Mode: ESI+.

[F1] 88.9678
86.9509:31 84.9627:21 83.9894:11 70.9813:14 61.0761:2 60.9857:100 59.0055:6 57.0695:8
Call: Reads as inorganic or metal-containing ion. Elutes at 8.8 min.

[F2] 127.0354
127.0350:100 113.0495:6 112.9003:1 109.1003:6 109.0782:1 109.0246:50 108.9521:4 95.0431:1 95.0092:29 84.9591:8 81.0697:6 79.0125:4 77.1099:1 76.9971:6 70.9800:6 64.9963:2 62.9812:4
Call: Reads as magnesium adduct ion (MgC3H7N2O2+). This scan alone may not settle the call. Elutes at 8.8 min.

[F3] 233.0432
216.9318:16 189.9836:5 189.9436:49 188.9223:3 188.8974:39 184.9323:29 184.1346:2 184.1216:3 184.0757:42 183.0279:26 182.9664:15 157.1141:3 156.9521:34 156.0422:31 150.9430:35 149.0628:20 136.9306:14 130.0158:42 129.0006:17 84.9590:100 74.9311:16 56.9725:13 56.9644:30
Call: Reads as inorganic or metal-containing ion. Elutes at 8.6 min.

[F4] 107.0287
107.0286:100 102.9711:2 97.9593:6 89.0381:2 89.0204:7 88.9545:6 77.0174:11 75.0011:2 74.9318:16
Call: Mass differences fit CH2O to 77.0174, CH4O to 75.0011. No formula scored well. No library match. Elutes at 8.9 min.

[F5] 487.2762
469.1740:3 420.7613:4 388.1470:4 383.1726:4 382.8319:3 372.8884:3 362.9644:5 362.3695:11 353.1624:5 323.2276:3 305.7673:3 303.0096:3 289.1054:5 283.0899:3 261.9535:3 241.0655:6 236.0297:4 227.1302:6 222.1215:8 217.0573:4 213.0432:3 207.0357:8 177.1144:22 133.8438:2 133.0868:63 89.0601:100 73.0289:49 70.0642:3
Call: Best ion formula, uncertain: C21H43O12+. This ion alone may not settle the call. Elutes at 9.1 min.

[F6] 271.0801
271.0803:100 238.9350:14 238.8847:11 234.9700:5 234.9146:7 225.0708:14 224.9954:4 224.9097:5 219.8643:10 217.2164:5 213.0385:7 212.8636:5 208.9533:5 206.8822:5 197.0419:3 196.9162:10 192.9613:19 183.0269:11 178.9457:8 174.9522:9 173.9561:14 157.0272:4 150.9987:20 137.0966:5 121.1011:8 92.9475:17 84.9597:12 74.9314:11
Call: No formula scored well. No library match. Elutes at 8.7 min.

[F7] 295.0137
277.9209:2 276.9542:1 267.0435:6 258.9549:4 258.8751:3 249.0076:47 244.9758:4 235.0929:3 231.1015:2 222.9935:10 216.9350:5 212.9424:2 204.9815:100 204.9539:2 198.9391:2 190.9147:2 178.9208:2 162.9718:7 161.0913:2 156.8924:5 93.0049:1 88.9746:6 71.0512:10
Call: Reads as inorganic or metal-containing ion. Elutes at 8.6 min.

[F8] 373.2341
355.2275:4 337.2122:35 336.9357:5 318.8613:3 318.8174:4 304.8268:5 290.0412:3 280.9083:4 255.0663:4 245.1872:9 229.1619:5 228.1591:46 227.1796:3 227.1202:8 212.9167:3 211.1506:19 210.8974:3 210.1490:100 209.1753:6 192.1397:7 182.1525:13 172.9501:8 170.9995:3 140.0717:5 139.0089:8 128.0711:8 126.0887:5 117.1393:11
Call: Mass differences fit 2 H2O to 337.2122. Tentative formulas, best first: C18H33N2O6+ (46% of fragment height). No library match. Elutes at 9.0 min.

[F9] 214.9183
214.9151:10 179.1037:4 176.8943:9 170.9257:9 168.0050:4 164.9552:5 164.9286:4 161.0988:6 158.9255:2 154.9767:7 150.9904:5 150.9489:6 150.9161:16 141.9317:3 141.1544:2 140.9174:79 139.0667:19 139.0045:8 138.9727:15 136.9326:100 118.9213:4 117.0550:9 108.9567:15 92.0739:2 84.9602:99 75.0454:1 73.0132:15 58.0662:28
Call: Reads as inorganic or metal-containing ion. Elutes at 8.8 min.

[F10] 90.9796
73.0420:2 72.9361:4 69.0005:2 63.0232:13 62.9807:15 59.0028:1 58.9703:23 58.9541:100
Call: Reads as inorganic or metal-containing ion. Elutes at 8.9 min.

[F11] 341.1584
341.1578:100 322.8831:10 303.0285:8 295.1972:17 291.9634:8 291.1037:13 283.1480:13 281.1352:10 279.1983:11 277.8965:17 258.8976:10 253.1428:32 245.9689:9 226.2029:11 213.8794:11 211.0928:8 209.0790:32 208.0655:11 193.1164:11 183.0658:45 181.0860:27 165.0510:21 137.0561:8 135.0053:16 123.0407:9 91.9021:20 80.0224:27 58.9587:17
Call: Best ion formula, uncertain: C15H26NaO7+. Elutes at 8.9 min.

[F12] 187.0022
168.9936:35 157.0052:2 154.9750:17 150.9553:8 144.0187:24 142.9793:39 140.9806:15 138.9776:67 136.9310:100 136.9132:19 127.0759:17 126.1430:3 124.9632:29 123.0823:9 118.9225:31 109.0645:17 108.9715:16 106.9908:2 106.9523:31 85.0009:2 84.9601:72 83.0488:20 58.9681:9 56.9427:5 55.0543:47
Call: Reads as inorganic or metal-containing ion. Elutes at 8.7 min.

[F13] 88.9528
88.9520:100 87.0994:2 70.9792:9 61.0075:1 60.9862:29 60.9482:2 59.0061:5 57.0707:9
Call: Reads as inorganic or metal-containing ion. Elutes at 8.8 min.

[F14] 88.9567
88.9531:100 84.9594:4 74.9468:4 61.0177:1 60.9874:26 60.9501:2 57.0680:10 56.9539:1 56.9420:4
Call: Reads as inorganic or metal-containing ion. Elutes at 9.0 min.

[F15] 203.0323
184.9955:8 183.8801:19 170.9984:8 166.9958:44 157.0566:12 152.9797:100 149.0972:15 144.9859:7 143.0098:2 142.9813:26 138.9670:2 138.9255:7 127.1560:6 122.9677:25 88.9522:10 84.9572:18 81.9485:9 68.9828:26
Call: Reads as inorganic or metal-containing ion. Elutes at 8.8 min.

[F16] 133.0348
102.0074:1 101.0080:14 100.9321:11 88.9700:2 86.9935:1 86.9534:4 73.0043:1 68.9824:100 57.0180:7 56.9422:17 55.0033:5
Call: Reads as magnesium adduct ion (MgC3H9O4+). Elutes at 8.9 min.

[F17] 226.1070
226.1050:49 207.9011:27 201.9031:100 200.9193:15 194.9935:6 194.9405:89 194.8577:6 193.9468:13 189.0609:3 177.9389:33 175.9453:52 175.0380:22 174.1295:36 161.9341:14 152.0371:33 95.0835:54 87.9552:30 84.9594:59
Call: Best ion formula, uncertain: C9H17NNaO4+. This ion alone may not settle the call. Some main peaks are unassigned, so the spectrum may be mixed. Elutes at 8.9 min.

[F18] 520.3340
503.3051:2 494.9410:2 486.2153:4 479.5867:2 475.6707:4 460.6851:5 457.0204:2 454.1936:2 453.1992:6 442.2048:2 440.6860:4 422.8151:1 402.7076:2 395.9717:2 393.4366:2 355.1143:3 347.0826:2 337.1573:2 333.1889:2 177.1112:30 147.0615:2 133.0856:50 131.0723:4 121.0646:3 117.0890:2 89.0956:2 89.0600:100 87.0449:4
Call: Tentatively undecaethylene glycol, OCCOCCOCCOCCOCCOCCOCCOCCOCCOCCOCCO (C22H46O12, [M+NH4]+). This ion alone may not settle the call. Elutes at 8.7 min.

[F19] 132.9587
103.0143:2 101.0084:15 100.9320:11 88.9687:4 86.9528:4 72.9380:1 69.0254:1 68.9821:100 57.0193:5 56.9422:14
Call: Reads as inorganic or metal-containing ion. Elutes at 9.1 min.

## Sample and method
Source: Mus musculus
Mass spectrometer: 6545 Q-TOF LC/MS
Study design: Bronchoalveolar lavage fluid from mice with or without induced acute respiratory distress syndrome (ARDS) was profiled by untargeted LC-MS/MS. ARDS mice received sham, LPS, or engineered extracellular vesicles (IL4 or IL10) treatments, compared with healthy controls.
Sample metadata: latitude and longitude as deposited: 40.00 N, 83.02 W; treatment: ARDS, engineered EVs (IL10); material: bronchoalveolar lavage fluid; extract: chloroform-methanol-water (1:3:1); health: ARDS
Project: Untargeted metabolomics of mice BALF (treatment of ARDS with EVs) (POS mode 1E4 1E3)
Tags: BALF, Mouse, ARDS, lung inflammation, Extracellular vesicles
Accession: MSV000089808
